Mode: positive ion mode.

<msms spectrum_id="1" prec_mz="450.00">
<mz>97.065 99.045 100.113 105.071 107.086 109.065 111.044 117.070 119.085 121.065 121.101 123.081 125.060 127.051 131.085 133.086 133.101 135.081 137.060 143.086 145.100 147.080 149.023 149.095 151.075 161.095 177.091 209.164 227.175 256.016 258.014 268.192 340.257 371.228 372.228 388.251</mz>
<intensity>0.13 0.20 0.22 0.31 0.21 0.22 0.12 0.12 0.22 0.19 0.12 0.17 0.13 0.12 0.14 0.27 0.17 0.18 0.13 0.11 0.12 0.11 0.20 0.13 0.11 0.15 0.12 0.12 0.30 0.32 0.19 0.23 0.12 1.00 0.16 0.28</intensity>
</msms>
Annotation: By mass alone: 143.086 C11H11+, 137.060 C8H9O2+, 127.051 C5H7N2O2+, 125.060 C7H9O2+, 119.085 C9H11+, 117.070 C9H9+, 111.044 C6H7O2+, 109.065 C7H9O+, 97.065 C6H9O+. Observed at 381 s.

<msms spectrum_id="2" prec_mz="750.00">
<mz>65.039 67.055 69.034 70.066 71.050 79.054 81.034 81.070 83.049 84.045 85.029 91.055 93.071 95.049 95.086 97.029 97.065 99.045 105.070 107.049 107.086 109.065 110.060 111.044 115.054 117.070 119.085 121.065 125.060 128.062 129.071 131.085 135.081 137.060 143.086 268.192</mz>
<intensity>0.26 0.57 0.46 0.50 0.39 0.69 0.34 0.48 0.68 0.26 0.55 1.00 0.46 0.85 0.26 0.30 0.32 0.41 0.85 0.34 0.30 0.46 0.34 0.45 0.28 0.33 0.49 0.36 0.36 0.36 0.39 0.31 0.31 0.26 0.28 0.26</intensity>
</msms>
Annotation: By mass alone: 143.086 C11H11+, 137.060 C8H9O2+, 125.060 C7H9O2+, 119.085 C9H11+, 117.070 C9H9+, 115.054 C9H7+, 111.044 C6H7O2+, 110.060 C6H8NO+, 109.065 C7H9O+, 107.086 C8H11+, 107.049 C7H7O+, 97.065 C6H9O+, 97.029 C5H5O2+, 95.049 C6H7O+, 91.055 C7H7+, 85.029 C4H5O2+, 84.045 C4H6NO+, 83.049 C5H7O+, 81.070 C6H9+, 79.054 C6H7+, 65.039 C5H5+. Observed at 381 s.

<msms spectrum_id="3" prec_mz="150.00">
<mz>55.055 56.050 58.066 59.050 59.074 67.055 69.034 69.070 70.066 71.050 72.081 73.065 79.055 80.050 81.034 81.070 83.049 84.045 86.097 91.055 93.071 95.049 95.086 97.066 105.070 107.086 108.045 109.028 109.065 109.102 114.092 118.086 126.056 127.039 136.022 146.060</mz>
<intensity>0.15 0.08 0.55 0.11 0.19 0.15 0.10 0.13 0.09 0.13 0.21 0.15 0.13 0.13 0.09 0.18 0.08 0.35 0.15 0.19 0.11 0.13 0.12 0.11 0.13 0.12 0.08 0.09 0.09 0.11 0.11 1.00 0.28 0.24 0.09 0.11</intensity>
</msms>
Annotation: Unassigned. Observed at 381 s.

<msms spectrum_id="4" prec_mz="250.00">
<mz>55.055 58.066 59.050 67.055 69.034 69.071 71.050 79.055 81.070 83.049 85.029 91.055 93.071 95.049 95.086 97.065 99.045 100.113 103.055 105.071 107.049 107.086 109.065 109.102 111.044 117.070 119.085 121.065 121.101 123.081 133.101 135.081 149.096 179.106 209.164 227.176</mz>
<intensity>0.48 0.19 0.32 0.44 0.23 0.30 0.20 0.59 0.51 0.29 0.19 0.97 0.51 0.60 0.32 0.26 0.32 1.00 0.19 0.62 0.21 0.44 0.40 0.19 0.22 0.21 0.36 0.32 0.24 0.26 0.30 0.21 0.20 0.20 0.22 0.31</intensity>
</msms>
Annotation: By mass alone: 111.044 C6H7O2+, 95.049 C6H7O+, 83.049 C5H7O+. Observed at 382 s.

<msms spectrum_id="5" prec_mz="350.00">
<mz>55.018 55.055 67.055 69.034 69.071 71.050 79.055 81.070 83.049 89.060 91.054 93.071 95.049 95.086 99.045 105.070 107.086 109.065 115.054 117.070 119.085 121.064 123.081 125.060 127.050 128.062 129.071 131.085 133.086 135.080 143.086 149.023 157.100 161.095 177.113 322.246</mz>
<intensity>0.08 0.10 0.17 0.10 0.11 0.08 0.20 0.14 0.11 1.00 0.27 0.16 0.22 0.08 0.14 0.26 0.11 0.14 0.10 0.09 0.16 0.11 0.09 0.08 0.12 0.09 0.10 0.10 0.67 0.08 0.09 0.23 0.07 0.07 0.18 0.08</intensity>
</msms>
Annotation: By mass alone: 143.086 C11H11+, 127.050 C5H7N2O2+, 125.060 C7H9O2+, 119.085 C9H11+, 117.070 C9H9+, 109.065 C7H9O+, 107.086 C8H11+, 105.070 C8H9+, 95.049 C6H7O+, 91.054 C7H7+, 89.060 C4H9O2+, 83.049 C5H7O+, 81.070 C6H9+. Observed at 382 s.

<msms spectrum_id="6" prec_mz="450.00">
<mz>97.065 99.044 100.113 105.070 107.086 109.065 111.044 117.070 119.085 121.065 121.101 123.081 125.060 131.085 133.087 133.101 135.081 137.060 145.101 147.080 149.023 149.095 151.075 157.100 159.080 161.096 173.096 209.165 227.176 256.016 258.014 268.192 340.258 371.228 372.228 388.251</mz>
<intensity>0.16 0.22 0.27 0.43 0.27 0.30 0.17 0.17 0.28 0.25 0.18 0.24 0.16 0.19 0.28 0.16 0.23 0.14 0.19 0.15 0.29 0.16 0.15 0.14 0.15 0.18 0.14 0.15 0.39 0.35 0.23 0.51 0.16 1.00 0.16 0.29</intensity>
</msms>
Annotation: By mass alone: 137.060 C8H9O2+, 125.060 C7H9O2+, 119.085 C9H11+, 117.070 C9H9+, 111.044 C6H7O2+, 109.065 C7H9O+, 105.070 C8H9+, 99.044 C5H7O2+, 97.065 C6H9O+. Observed at 382 s.

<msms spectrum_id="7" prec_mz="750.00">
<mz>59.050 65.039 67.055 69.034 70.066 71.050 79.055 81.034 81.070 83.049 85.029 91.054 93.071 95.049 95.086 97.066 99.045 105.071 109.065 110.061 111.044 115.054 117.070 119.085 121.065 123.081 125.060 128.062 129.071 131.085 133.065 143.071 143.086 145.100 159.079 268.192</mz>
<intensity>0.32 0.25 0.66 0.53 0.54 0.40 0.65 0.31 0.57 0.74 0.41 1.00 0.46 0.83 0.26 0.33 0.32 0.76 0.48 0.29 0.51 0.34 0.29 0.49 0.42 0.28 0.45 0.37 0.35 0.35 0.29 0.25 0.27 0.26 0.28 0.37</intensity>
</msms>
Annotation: By mass alone: 125.060 C7H9O2+, 119.085 C9H11+, 117.070 C9H9+, 115.054 C9H7+, 111.044 C6H7O2+, 109.065 C7H9O+, 95.086 C7H11+, 95.049 C6H7O+, 91.054 C7H7+, 85.029 C4H5O2+, 83.049 C5H7O+, 79.055 C6H7+, 65.039 C5H5+. Observed at 382 s.

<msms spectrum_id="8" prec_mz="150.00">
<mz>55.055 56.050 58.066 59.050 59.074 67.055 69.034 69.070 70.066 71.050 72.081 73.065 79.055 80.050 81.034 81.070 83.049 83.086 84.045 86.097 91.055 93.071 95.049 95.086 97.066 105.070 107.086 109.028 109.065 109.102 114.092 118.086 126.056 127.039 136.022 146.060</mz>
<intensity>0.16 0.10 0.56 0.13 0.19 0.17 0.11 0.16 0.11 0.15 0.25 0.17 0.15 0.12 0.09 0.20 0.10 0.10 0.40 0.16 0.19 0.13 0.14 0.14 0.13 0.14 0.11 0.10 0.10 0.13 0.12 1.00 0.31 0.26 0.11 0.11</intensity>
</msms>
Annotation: Unassigned. Observed at 382 s.

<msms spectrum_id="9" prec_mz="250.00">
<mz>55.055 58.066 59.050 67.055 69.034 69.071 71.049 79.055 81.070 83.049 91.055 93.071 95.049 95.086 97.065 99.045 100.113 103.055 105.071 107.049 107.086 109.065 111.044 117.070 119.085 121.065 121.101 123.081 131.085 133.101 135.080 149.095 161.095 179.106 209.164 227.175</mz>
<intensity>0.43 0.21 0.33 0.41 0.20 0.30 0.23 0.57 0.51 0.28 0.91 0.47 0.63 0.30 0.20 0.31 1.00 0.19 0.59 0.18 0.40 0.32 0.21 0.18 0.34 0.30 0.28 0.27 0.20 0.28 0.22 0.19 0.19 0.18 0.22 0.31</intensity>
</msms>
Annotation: By mass alone: 111.044 C6H7O2+, 95.049 C6H7O+, 83.049 C5H7O+, 71.049 C4H7O+. Observed at 382 s.

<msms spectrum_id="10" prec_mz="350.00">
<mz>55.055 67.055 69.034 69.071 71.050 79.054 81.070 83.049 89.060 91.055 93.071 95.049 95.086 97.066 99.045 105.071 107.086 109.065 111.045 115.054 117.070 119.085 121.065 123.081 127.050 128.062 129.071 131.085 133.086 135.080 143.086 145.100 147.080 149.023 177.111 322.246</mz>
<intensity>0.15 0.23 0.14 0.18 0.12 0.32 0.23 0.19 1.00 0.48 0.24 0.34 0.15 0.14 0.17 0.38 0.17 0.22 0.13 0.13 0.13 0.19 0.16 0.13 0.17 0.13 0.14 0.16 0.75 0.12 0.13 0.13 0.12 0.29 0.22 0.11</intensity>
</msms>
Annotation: By mass alone: 143.086 C11H11+, 127.050 C5H7N2O2+, 119.085 C9H11+, 117.070 C9H9+, 109.065 C7H9O+, 107.086 C8H11+, 95.049 C6H7O+, 91.055 C7H7+, 89.060 C4H9O2+, 83.049 C5H7O+, 81.070 C6H9+, 79.054 C6H7+. Observed at 382 s.

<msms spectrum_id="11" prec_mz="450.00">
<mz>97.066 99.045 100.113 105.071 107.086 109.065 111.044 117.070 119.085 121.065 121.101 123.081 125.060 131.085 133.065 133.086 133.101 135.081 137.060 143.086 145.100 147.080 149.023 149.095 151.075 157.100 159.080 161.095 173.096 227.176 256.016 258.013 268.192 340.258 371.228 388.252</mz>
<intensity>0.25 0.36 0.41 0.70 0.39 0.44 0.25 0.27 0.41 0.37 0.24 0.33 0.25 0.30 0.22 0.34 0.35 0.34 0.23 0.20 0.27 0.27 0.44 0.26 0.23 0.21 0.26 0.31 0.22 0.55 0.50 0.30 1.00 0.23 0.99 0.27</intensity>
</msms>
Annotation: By mass alone: 143.086 C11H11+, 137.060 C8H9O2+, 125.060 C7H9O2+, 119.085 C9H11+, 117.070 C9H9+, 111.044 C6H7O2+, 109.065 C7H9O+, 107.086 C8H11+, 100.113 C6H14N+. Observed at 382 s.

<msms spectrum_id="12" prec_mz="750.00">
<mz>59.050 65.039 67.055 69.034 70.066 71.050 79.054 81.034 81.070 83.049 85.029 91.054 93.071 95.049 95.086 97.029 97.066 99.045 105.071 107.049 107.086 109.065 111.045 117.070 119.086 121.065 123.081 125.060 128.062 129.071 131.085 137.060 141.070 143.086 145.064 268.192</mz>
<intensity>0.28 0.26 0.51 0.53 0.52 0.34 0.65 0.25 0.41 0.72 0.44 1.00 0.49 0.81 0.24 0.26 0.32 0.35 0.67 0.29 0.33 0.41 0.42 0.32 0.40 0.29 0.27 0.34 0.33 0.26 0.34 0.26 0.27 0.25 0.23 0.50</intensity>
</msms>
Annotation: By mass alone: 141.070 C11H9+, 137.060 C8H9O2+, 125.060 C7H9O2+, 119.086 C9H11+, 117.070 C9H9+, 109.065 C7H9O+, 107.086 C8H11+, 107.049 C7H7O+, 97.029 C5H5O2+, 95.049 C6H7O+, 91.054 C7H7+, 85.029 C4H5O2+, 83.049 C5H7O+, 81.070 C6H9+, 79.054 C6H7+, 65.039 C5H5+. Observed at 383 s.

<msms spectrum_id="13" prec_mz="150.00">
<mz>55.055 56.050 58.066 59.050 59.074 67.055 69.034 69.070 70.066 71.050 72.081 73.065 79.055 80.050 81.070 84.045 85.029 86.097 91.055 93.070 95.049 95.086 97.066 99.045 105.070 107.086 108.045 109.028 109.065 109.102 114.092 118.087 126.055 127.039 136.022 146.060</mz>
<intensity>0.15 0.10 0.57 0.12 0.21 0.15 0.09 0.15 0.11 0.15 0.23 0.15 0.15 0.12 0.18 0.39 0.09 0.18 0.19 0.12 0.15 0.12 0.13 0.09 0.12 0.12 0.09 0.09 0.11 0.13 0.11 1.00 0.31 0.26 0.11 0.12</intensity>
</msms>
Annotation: By mass alone: 85.029 C4H5O2+. Observed at 383 s.

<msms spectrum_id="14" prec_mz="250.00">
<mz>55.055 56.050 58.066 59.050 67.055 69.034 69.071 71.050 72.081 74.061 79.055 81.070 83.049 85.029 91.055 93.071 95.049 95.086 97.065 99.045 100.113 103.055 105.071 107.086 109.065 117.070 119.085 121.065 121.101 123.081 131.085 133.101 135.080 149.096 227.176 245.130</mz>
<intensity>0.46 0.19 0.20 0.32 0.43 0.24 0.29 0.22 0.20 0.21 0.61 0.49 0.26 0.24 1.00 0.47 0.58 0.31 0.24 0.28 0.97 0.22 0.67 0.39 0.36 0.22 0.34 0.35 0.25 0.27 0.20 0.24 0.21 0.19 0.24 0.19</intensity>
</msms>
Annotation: By mass alone: 95.049 C6H7O+, 83.049 C5H7O+. Observed at 383 s.

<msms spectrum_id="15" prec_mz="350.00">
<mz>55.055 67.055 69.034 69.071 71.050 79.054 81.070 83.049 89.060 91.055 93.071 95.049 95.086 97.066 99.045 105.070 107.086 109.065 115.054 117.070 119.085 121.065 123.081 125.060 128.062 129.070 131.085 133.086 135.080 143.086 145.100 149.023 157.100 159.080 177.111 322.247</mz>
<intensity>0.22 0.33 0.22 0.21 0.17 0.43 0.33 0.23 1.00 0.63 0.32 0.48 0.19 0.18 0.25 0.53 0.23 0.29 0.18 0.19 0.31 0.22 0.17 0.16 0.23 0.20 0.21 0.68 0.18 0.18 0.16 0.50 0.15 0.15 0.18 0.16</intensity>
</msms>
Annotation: By mass alone: 143.086 C11H11+, 125.060 C7H9O2+, 119.085 C9H11+, 117.070 C9H9+, 115.054 C9H7+, 109.065 C7H9O+, 107.086 C8H11+, 95.049 C6H7O+, 91.055 C7H7+, 89.060 C4H9O2+, 83.049 C5H7O+, 81.070 C6H9+, 79.054 C6H7+. Observed at 383 s.

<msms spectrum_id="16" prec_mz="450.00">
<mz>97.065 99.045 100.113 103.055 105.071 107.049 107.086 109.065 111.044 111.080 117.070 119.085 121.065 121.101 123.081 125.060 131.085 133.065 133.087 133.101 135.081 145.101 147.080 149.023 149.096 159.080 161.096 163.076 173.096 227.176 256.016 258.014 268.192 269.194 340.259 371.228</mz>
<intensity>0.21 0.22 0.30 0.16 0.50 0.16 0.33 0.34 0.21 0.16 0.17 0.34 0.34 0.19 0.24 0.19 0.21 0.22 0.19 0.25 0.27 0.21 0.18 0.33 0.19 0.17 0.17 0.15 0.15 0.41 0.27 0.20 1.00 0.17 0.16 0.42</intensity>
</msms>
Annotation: By mass alone: 173.096 C12H13O+, 125.060 C7H9O2+, 119.085 C9H11+, 117.070 C9H9+, 111.080 C7H11O+, 111.044 C6H7O2+, 109.065 C7H9O+, 107.049 C7H7O+, 97.065 C6H9O+. Observed at 383 s.

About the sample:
Source given for the study: Water
Sample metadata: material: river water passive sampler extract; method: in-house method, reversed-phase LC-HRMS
